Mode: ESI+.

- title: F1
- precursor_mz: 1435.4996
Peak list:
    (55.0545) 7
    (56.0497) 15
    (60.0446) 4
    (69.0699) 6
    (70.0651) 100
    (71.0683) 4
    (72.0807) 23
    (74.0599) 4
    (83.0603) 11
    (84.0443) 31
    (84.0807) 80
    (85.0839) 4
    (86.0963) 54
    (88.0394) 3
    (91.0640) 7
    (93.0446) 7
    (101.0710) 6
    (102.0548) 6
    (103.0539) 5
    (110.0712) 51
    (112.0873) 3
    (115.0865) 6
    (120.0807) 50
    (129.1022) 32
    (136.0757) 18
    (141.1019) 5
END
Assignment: Low-mass fragments fit 136.0757 C8H10NO+, 129.1022 C6H13N2O+, 120.0807 C8H10N+, 115.0865 C5H11N2O+, 110.0712 C5H8N3+, 103.0539 C8H7+, 102.0548 C4H8NO2+, 101.0710 C4H9N2O+, 93.0446 C5H5N2+, 86.0963 C5H12N+, 84.0807 C5H10N+, 84.0443 C4H6NO+, 83.0603 C4H7N2+, 72.0807 C4H10N+, 70.0651 C4H8N+, 69.0699 C5H9+, 56.0497 C3H6N+, 55.0545 C4H7+. No confident formula. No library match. Retention 5.6 min.

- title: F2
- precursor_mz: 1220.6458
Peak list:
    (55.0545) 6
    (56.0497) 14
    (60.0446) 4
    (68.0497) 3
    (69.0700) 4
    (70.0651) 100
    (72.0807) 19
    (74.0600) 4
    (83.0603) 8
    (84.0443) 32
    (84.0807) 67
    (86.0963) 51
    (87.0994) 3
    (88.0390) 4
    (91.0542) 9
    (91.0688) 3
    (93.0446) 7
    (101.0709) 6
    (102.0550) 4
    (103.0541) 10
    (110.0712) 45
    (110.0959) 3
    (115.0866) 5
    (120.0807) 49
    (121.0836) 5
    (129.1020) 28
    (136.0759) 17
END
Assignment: Low-mass fragments fit 136.0759 C8H10NO+, 129.1020 C6H13N2O+, 120.0807 C8H10N+, 110.0712 C5H8N3+, 103.0541 C8H7+, 101.0709 C4H9N2O+, 93.0446 C5H5N2+, 91.0542 C7H7+, 86.0963 C5H12N+, 84.0807 C5H10N+, 84.0443 C4H6NO+, 83.0603 C4H7N2+, 72.0807 C4H10N+, 70.0651 C4H8N+, 56.0497 C3H6N+, 55.0545 C4H7+. No confident formula. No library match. Retention 5.6 min.

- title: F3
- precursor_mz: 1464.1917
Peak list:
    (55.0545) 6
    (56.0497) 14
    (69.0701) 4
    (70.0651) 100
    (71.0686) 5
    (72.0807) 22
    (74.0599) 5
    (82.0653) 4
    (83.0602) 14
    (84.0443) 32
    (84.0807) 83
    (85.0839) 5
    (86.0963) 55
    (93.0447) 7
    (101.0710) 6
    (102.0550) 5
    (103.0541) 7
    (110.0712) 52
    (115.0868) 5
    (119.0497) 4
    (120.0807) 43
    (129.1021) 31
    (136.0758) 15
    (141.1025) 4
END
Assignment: Low-mass fragments fit 136.0758 C8H10NO+, 129.1021 C6H13N2O+, 120.0807 C8H10N+, 110.0712 C5H8N3+, 103.0541 C8H7+, 102.0550 C4H8NO2+, 101.0710 C4H9N2O+, 93.0447 C5H5N2+, 86.0963 C5H12N+, 84.0807 C5H10N+, 84.0443 C4H6NO+, 83.0602 C4H7N2+, 72.0807 C4H10N+, 70.0651 C4H8N+, 56.0497 C3H6N+, 55.0545 C4H7+. No confident formula. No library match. Retention 5.6 min.

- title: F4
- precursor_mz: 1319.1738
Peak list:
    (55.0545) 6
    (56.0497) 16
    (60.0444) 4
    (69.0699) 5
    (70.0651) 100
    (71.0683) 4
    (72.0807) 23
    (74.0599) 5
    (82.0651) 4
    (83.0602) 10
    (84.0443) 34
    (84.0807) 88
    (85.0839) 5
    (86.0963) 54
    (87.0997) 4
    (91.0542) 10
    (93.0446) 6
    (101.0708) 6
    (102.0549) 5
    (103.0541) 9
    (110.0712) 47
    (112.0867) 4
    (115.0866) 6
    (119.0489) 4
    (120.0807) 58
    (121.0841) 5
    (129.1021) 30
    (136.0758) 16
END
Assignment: Low-mass fragments fit 136.0758 C8H10NO+, 129.1021 C6H13N2O+, 120.0807 C8H10N+, 115.0866 C5H11N2O+, 110.0712 C5H8N3+, 103.0541 C8H7+, 102.0549 C4H8NO2+, 101.0708 C4H9N2O+, 93.0446 C5H5N2+, 91.0542 C7H7+, 86.0963 C5H12N+, 84.0807 C5H10N+, 84.0443 C4H6NO+, 83.0602 C4H7N2+, 74.0599 C3H8NO+, 72.0807 C4H10N+, 70.0651 C4H8N+, 69.0699 C5H9+, 56.0497 C3H6N+, 55.0545 C4H7+. No confident formula. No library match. Retention 5.5 min.

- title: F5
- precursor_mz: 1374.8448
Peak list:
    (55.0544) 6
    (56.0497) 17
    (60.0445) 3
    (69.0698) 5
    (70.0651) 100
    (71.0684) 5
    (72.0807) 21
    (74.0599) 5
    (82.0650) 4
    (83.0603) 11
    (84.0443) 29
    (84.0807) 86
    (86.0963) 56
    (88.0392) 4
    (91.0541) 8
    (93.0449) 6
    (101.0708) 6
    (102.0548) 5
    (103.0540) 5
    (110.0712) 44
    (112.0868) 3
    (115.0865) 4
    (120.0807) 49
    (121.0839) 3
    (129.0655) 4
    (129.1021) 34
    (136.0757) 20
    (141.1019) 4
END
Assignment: Low-mass fragments fit 136.0757 C8H10NO+, 129.1021 C6H13N2O+, 120.0807 C8H10N+, 110.0712 C5H8N3+, 103.0540 C8H7+, 102.0548 C4H8NO2+, 101.0708 C4H9N2O+, 93.0449 C5H5N2+, 91.0541 C7H7+, 86.0963 C5H12N+, 84.0807 C5H10N+, 84.0443 C4H6NO+, 83.0603 C4H7N2+, 74.0599 C3H8NO+, 72.0807 C4H10N+, 70.0651 C4H8N+, 69.0698 C5H9+, 56.0497 C3H6N+, 55.0544 C4H7+. No confident formula. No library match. Retention 5.6 min.

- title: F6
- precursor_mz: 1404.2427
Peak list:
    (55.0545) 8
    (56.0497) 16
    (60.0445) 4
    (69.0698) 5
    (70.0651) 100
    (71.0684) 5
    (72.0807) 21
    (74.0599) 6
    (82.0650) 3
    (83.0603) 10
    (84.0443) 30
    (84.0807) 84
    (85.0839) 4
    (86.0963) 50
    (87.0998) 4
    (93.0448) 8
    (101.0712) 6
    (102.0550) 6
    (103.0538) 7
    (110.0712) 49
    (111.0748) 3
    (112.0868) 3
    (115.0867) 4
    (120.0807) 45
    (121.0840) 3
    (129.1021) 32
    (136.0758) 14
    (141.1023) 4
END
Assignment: Low-mass fragments fit 136.0758 C8H10NO+, 129.1021 C6H13N2O+, 120.0807 C8H10N+, 110.0712 C5H8N3+, 103.0538 C8H7+, 102.0550 C4H8NO2+, 101.0712 C4H9N2O+, 93.0448 C5H5N2+, 86.0963 C5H12N+, 84.0807 C5H10N+, 84.0443 C4H6NO+, 83.0603 C4H7N2+, 74.0599 C3H8NO+, 72.0807 C4H10N+, 70.0651 C4H8N+, 56.0497 C3H6N+, 55.0545 C4H7+. No confident formula. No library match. Retention 5.5 min.

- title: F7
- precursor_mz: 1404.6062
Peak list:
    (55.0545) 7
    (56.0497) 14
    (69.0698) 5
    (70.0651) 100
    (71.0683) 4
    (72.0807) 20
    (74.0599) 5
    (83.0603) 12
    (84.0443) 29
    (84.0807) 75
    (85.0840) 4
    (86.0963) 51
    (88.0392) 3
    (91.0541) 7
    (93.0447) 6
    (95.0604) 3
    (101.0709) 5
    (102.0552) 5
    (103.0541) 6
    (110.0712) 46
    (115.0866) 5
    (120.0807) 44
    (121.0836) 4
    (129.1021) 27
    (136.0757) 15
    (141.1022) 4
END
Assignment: Low-mass fragments fit 136.0757 C8H10NO+, 129.1021 C6H13N2O+, 120.0807 C8H10N+, 115.0866 C5H11N2O+, 110.0712 C5H8N3+, 103.0541 C8H7+, 101.0709 C4H9N2O+, 93.0447 C5H5N2+, 91.0541 C7H7+, 86.0963 C5H12N+, 84.0807 C5H10N+, 84.0443 C4H6NO+, 83.0603 C4H7N2+, 72.0807 C4H10N+, 70.0651 C4H8N+, 69.0698 C5H9+, 56.0497 C3H6N+, 55.0545 C4H7+. No confident formula. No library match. Retention 5.6 min.

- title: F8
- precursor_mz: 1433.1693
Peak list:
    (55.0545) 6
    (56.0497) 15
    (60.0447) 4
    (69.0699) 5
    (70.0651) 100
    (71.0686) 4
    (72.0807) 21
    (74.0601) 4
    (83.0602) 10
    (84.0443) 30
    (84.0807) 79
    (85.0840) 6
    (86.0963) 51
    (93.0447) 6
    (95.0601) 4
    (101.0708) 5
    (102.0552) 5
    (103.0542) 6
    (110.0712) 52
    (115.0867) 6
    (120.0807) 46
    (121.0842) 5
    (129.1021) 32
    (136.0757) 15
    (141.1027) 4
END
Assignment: Low-mass fragments fit 136.0757 C8H10NO+, 129.1021 C6H13N2O+, 120.0807 C8H10N+, 115.0867 C5H11N2O+, 110.0712 C5H8N3+, 103.0542 C8H7+, 93.0447 C5H5N2+, 86.0963 C5H12N+, 84.0807 C5H10N+, 84.0443 C4H6NO+, 83.0602 C4H7N2+, 72.0807 C4H10N+, 70.0651 C4H8N+, 56.0497 C3H6N+, 55.0545 C4H7+. No confident formula. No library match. Retention 5.6 min.

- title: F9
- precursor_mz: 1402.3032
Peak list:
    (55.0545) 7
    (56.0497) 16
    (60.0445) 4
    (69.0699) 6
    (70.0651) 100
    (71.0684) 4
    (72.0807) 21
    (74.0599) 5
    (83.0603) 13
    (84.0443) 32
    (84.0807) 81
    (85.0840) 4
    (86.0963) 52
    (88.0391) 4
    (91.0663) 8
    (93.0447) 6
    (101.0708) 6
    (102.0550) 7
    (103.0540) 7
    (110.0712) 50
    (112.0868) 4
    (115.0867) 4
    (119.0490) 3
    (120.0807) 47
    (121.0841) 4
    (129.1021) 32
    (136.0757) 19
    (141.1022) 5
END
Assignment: Low-mass fragments fit 136.0757 C8H10NO+, 129.1021 C6H13N2O+, 120.0807 C8H10N+, 110.0712 C5H8N3+, 103.0540 C8H7+, 102.0550 C4H8NO2+, 101.0708 C4H9N2O+, 93.0447 C5H5N2+, 86.0963 C5H12N+, 84.0807 C5H10N+, 84.0443 C4H6NO+, 83.0603 C4H7N2+, 74.0599 C3H8NO+, 72.0807 C4H10N+, 70.0651 C4H8N+, 69.0699 C5H9+, 56.0497 C3H6N+, 55.0545 C4H7+. No confident formula. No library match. Retention 5.5 min.

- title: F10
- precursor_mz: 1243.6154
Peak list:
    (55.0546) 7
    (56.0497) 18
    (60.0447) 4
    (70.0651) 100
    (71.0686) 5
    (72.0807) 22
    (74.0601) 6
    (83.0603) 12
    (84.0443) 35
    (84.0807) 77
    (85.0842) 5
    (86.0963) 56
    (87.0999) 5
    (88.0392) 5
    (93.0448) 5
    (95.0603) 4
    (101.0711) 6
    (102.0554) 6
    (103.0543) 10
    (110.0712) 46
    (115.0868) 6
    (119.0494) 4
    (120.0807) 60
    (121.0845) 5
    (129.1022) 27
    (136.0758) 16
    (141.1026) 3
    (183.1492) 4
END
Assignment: Low-mass fragments fit 136.0758 C8H10NO+, 129.1022 C6H13N2O+, 120.0807 C8H10N+, 115.0868 C5H11N2O+, 110.0712 C5H8N3+, 103.0543 C8H7+, 102.0554 C4H8NO2+, 101.0711 C4H9N2O+, 93.0448 C5H5N2+, 86.0963 C5H12N+, 84.0807 C5H10N+, 84.0443 C4H6NO+, 83.0603 C4H7N2+, 74.0601 C3H8NO+, 72.0807 C4H10N+, 70.0651 C4H8N+, 56.0497 C3H6N+, 55.0546 C4H7+. No confident formula. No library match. Retention 5.5 min.

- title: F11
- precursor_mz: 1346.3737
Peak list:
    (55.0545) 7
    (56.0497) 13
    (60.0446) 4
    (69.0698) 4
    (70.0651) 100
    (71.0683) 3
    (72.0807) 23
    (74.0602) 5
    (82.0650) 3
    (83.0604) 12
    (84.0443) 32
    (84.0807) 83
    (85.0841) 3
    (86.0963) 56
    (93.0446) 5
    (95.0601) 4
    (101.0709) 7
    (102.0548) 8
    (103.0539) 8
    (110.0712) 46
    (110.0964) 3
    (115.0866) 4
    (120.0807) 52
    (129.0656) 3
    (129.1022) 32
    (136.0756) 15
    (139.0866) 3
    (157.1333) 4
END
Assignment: Low-mass fragments fit 136.0756 C8H10NO+, 129.1022 C6H13N2O+, 120.0807 C8H10N+, 110.0712 C5H8N3+, 103.0539 C8H7+, 102.0548 C4H8NO2+, 101.0709 C4H9N2O+, 93.0446 C5H5N2+, 86.0963 C5H12N+, 84.0807 C5H10N+, 84.0443 C4H6NO+, 83.0604 C4H7N2+, 74.0602 C3H8NO+, 72.0807 C4H10N+, 70.0651 C4H8N+, 56.0497 C3H6N+, 55.0545 C4H7+. No confident formula. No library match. Retention 5.5 min.

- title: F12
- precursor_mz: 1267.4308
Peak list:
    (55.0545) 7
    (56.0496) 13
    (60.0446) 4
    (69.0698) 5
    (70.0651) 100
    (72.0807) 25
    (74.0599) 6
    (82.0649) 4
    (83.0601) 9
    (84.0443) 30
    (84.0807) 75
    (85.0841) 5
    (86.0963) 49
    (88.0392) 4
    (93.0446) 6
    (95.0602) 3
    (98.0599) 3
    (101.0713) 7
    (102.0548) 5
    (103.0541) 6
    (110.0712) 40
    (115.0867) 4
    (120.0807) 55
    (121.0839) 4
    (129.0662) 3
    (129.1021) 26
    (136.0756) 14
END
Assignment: Low-mass fragments fit 136.0756 C8H10NO+, 129.1021 C6H13N2O+, 120.0807 C8H10N+, 110.0712 C5H8N3+, 103.0541 C8H7+, 101.0713 C4H9N2O+, 93.0446 C5H5N2+, 86.0963 C5H12N+, 84.0807 C5H10N+, 84.0443 C4H6NO+, 83.0601 C4H7N2+, 74.0599 C3H8NO+, 72.0807 C4H10N+, 70.0651 C4H8N+, 56.0496 C3H6N+, 55.0545 C4H7+. No confident formula. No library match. Retention 5.6 min.

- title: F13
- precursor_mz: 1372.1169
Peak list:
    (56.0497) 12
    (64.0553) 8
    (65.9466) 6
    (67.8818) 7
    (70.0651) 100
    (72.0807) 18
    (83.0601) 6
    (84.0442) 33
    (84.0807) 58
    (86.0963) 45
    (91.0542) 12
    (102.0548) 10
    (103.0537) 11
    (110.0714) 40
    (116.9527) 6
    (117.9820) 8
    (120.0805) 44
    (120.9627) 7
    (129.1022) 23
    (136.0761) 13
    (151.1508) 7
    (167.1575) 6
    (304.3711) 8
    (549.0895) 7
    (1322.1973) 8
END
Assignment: Low-mass fragments fit 136.0761 C8H10NO+, 129.1022 C6H13N2O+, 120.0805 C8H10N+, 110.0714 C5H8N3+, 103.0537 C8H7+, 102.0548 C4H8NO2+, 91.0542 C7H7+, 86.0963 C5H12N+, 84.0807 C5H10N+, 84.0442 C4H6NO+, 83.0601 C4H7N2+, 72.0807 C4H10N+, 70.0651 C4H8N+, 56.0497 C3H6N+. No confident formula. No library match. Retention 5.6 min.

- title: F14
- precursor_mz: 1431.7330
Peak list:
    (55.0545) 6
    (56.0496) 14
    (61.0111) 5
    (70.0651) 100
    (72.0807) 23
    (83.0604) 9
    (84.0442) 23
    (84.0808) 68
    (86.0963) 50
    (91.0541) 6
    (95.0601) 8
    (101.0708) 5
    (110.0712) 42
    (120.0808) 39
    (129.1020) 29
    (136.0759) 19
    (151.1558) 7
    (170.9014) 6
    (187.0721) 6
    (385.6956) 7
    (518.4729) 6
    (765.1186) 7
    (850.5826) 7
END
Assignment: Low-mass fragments fit 136.0759 C8H10NO+, 129.1020 C6H13N2O+, 120.0808 C8H10N+, 110.0712 C5H8N3+, 101.0708 C4H9N2O+, 95.0601 C5H7N2+, 91.0541 C7H7+, 86.0963 C5H12N+, 84.0808 C5H10N+, 84.0442 C4H6NO+, 83.0604 C4H7N2+, 72.0807 C4H10N+, 70.0651 C4H8N+, 56.0496 C3H6N+, 55.0545 C4H7+. No confident formula. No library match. Retention 5.6 min.

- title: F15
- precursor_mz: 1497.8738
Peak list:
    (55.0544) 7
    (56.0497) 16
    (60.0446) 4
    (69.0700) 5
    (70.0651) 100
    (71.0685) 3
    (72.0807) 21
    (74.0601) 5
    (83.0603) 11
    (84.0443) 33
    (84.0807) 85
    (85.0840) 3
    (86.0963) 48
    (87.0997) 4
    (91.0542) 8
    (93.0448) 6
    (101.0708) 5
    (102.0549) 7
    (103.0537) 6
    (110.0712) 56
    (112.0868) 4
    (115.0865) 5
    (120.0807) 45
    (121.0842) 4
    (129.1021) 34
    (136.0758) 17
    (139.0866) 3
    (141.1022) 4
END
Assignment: Low-mass fragments fit 136.0758 C8H10NO+, 129.1021 C6H13N2O+, 120.0807 C8H10N+, 115.0865 C5H11N2O+, 110.0712 C5H8N3+, 103.0537 C8H7+, 102.0549 C4H8NO2+, 93.0448 C5H5N2+, 91.0542 C7H7+, 86.0963 C5H12N+, 84.0807 C5H10N+, 84.0443 C4H6NO+, 83.0603 C4H7N2+, 74.0601 C3H8NO+, 72.0807 C4H10N+, 70.0651 C4H8N+, 69.0700 C5H9+, 56.0497 C3H6N+, 55.0544 C4H7+. No confident formula. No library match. Retention 5.6 min.

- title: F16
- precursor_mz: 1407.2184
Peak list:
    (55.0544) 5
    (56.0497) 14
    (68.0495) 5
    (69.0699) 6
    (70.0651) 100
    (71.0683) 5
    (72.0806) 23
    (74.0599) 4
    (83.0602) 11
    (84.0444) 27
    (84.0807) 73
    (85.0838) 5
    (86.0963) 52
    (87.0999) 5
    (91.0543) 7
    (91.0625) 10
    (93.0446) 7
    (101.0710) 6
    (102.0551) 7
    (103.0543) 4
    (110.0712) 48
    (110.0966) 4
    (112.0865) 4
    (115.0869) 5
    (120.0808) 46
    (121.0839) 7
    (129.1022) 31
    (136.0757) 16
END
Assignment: Low-mass fragments fit 136.0757 C8H10NO+, 129.1022 C6H13N2O+, 120.0808 C8H10N+, 115.0869 C5H11N2O+, 110.0712 C5H8N3+, 102.0551 C4H8NO2+, 101.0710 C4H9N2O+, 93.0446 C5H5N2+, 91.0543 C7H7+, 86.0963 C5H12N+, 84.0807 C5H10N+, 84.0444 C4H6NO+, 83.0602 C4H7N2+, 72.0806 C4H10N+, 70.0651 C4H8N+, 69.0699 C5H9+, 56.0497 C3H6N+. No confident formula. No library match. Retention 5.5 min.

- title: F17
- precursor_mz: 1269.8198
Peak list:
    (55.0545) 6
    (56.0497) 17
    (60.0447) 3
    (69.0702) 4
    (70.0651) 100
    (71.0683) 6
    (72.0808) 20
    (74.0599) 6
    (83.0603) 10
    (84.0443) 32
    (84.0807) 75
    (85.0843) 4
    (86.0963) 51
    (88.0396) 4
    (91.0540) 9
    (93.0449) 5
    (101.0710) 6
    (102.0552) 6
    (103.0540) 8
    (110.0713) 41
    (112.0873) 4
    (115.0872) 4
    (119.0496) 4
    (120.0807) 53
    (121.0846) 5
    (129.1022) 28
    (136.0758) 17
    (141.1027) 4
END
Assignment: Low-mass fragments fit 136.0758 C8H10NO+, 129.1022 C6H13N2O+, 120.0807 C8H10N+, 110.0713 C5H8N3+, 103.0540 C8H7+, 102.0552 C4H8NO2+, 101.0710 C4H9N2O+, 93.0449 C5H5N2+, 91.0540 C7H7+, 86.0963 C5H12N+, 84.0807 C5H10N+, 84.0443 C4H6NO+, 83.0603 C4H7N2+, 74.0599 C3H8NO+, 72.0808 C4H10N+, 70.0651 C4H8N+, 56.0497 C3H6N+, 55.0545 C4H7+. No confident formula. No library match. Retention 5.6 min.

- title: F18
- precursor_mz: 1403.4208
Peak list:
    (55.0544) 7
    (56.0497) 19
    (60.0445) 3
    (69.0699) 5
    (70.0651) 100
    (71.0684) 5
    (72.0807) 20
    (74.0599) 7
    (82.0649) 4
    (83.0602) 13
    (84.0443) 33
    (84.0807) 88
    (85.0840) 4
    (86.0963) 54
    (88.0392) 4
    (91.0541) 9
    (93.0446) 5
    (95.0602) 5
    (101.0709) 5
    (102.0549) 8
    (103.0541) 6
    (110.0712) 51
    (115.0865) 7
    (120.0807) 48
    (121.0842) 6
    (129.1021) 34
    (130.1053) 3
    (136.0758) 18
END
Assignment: Low-mass fragments fit 136.0758 C8H10NO+, 129.1021 C6H13N2O+, 120.0807 C8H10N+, 115.0865 C5H11N2O+, 110.0712 C5H8N3+, 103.0541 C8H7+, 102.0549 C4H8NO2+, 101.0709 C4H9N2O+, 91.0541 C7H7+, 86.0963 C5H12N+, 84.0807 C5H10N+, 84.0443 C4H6NO+, 83.0602 C4H7N2+, 74.0599 C3H8NO+, 72.0807 C4H10N+, 70.0651 C4H8N+, 69.0699 C5H9+, 56.0497 C3H6N+, 55.0544 C4H7+. No confident formula. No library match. Retention 5.6 min.

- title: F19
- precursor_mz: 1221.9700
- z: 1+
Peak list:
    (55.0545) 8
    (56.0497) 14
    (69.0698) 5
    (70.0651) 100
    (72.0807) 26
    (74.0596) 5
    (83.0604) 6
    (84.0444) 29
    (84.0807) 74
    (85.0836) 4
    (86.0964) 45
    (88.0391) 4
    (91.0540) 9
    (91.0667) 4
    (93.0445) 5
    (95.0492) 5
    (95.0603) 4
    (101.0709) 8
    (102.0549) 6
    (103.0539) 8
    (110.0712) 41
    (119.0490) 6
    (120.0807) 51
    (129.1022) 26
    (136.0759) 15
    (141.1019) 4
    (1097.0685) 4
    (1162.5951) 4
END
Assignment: Low-mass fragments fit 136.0759 C8H10NO+, 129.1022 C6H13N2O+, 120.0807 C8H10N+, 110.0712 C5H8N3+, 103.0539 C8H7+, 102.0549 C4H8NO2+, 101.0709 C4H9N2O+, 95.0492 C6H7O+, 93.0445 C5H5N2+, 91.0540 C7H7+, 86.0964 C5H12N+, 84.0807 C5H10N+, 84.0444 C4H6NO+, 83.0604 C4H7N2+, 72.0807 C4H10N+, 70.0651 C4H8N+, 69.0698 C5H9+, 56.0497 C3H6N+, 55.0545 C4H7+. No confident formula. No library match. Retention 5.5 min.

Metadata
Organism or sample type: Mus musculus
Acquired on: Q Exactive
Study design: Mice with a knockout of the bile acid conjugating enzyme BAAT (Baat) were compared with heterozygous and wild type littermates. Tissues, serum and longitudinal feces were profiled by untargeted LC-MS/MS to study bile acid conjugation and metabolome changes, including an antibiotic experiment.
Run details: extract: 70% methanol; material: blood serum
Dataset: BAAT knockout mouse metabolome
MassIVE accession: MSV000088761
